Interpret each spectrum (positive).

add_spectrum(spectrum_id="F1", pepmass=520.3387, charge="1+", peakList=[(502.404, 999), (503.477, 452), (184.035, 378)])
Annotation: Best ion formula, uncertain: C26H51NO7P+. A better scan would help confirm this. Some main peaks are unassigned, so the spectrum may be mixed. RT = 5010 s Collision energy 35.

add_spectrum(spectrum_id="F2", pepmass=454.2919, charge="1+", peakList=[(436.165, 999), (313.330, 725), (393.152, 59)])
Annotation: Best ion formula, uncertain: C21H45NO7P+. A better scan would help confirm this. Some main peaks are unassigned, so the spectrum may be mixed. RT = 5012 s Collision energy 35.

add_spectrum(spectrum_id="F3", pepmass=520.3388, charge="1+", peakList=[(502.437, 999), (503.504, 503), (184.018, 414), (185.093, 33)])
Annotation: Best ion formula, uncertain: C26H51NO7P+. A better scan would help confirm this. Some main peaks are unassigned, so the spectrum may be mixed. RT = 5012 s Collision energy 35.

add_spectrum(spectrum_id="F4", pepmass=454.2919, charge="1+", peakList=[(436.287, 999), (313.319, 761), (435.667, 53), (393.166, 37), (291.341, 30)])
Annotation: Best ion formula, uncertain: C21H45NO7P+. A better scan would help confirm this. RT = 5013 s Collision energy 35.

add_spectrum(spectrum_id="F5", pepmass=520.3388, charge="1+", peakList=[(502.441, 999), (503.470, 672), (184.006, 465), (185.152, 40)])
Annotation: Best ion formula, uncertain: C26H51NO7P+. A better scan would help confirm this. Some main peaks are unassigned, so the spectrum may be mixed. RT = 5013 s Collision energy 35.

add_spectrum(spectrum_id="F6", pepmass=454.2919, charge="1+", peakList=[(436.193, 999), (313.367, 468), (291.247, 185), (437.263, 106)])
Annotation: Best ion formula, uncertain: C21H45NO7P+. A better scan would help confirm this. Some main peaks are unassigned, so the spectrum may be mixed. RT = 5014 s Collision energy 35.

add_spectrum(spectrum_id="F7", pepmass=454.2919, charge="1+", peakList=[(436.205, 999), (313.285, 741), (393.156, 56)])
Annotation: Best ion formula, uncertain: C21H45NO7P+. A better scan would help confirm this. Some main peaks are unassigned, so the spectrum may be mixed. RT = 5014 s Collision energy 35.

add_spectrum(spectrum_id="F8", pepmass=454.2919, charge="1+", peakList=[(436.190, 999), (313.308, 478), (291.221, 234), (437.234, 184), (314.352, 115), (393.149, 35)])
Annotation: Best ion formula, uncertain: C21H45NO7P+. A better scan would help confirm this. Some main peaks are unassigned, so the spectrum may be mixed. RT = 5015 s Collision energy 35.

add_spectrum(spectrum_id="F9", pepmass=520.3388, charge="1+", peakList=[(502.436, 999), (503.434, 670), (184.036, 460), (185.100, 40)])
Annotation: Best ion formula, uncertain: C26H51NO7P+. A better scan would help confirm this. Some main peaks are unassigned, so the spectrum may be mixed. RT = 5015 s Collision energy 35.

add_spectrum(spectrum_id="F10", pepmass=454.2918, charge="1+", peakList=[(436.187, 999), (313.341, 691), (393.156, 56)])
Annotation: Best ion formula, uncertain: C21H45NO7P+. Some main peaks are unassigned, so the spectrum may be mixed. RT = 5016 s Collision energy 35.

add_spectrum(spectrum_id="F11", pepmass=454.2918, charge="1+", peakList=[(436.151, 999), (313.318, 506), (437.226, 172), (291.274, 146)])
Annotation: Best ion formula, uncertain: C21H45NO7P+. A better scan would help confirm this. Some main peaks are unassigned, so the spectrum may be mixed. RT = 5016 s Collision energy 35.

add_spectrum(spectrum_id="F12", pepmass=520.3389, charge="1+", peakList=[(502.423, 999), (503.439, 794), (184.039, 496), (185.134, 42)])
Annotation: Best ion formula, uncertain: C26H51NO7P+. A better scan would help confirm this. Some main peaks are unassigned, so the spectrum may be mixed. RT = 5017 s Collision energy 35.

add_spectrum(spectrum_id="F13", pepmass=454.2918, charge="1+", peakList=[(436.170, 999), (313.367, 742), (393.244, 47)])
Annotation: Best ion formula, uncertain: C21H45NO7P+. Some main peaks are unassigned, so the spectrum may be mixed. RT = 5018 s Collision energy 35.

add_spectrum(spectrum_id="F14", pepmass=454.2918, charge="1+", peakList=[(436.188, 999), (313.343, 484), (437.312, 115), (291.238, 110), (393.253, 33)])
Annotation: Best ion formula, uncertain: C21H45NO7P+. A better scan would help confirm this. Some main peaks are unassigned, so the spectrum may be mixed. RT = 5018 s Collision energy 35.

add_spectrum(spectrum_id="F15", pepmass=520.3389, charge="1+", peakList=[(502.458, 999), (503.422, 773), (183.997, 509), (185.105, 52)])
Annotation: Best ion formula, uncertain: C26H51NO7P+. A better scan would help confirm this. Some main peaks are unassigned, so the spectrum may be mixed. RT = 5018 s Collision energy 35.

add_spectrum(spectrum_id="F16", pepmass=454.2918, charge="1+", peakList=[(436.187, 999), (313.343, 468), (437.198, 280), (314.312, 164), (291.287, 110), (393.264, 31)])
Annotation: Best ion formula, uncertain: C21H45NO7P+. Some main peaks are unassigned, so the spectrum may be mixed. RT = 5020 s Collision energy 35.

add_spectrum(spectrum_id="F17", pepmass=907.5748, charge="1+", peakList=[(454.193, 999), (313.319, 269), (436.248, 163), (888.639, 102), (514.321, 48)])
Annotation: Best ion formula, uncertain: C42H89N2O14P2+. This ion alone may not settle the call. RT = 5020 s Collision energy 35.

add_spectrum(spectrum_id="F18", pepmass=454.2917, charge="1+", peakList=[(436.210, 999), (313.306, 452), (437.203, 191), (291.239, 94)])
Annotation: Best ion formula, uncertain: C21H45NO7P+. A better scan would help confirm this. Some main peaks are unassigned, so the spectrum may be mixed. RT = 5021 s Collision energy 35.

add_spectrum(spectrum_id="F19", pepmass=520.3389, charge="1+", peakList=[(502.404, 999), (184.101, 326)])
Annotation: Best ion formula, uncertain: C26H51NO7P+. Some main peaks are unassigned, so the spectrum may be mixed. RT = 5021 s Collision energy 35.

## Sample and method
Listed for the study as a whole: Petroselinum crispum, blank sample
Mass spectrometer: LTQ-FT (Thermo Fisher Scientific)
This injection: treatment: cultivation shelf grown, 34S labeled; tissue: shoot; cultivar: Paramount
Project: LC-MS analysis of parsley
Repository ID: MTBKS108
